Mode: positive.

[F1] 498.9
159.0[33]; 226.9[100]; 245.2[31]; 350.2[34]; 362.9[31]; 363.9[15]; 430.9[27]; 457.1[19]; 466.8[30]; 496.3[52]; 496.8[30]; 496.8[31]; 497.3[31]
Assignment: Reads as inorganic or metal-containing ion. Retention time: 425 s.

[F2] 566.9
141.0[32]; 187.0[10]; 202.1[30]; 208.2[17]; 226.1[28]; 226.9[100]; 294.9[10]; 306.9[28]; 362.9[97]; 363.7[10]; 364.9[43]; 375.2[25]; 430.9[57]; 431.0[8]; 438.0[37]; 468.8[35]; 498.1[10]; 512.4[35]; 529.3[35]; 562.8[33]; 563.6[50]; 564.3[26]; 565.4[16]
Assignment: Reads as inorganic or metal-containing ion. Retention time: 464 s.

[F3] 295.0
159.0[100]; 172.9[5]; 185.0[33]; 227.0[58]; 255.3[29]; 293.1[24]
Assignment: Reads as inorganic or metal-containing ion. Retention time: 488 s.

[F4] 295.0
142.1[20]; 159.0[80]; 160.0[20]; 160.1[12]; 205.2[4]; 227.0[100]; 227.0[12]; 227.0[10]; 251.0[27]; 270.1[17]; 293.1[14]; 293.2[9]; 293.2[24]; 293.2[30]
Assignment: Reads as inorganic or metal-containing ion. Retention time: 549 s.

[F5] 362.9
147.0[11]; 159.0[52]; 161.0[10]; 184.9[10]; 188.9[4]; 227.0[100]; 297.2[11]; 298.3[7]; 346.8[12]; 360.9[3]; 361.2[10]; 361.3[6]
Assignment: Reads as inorganic or metal-containing ion. Retention time: 578 s.

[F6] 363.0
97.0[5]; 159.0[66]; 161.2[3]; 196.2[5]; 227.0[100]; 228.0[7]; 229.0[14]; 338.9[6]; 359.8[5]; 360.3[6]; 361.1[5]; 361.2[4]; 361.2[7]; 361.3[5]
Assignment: Reads as inorganic or metal-containing ion. Retention time: 589 s.

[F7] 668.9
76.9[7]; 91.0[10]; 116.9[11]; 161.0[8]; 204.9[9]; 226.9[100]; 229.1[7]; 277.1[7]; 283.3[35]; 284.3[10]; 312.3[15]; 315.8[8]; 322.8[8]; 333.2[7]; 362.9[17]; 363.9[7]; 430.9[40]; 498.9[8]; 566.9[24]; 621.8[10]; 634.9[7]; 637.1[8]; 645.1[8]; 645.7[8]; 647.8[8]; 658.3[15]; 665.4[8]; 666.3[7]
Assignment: Reads as inorganic or metal-containing ion. Retention time: 595 s.

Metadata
Mass spectrometer: maXis
Study design: Reference mass spectra of a commercial shaving cream extracted in 50:50 ethanol/water, with a solvent blank. The study is a personal care product library entry, with no comparative design.
This injection: run type: blank; method: maXis qTOF
Project: ref Personal care products Shaving Cream Avene
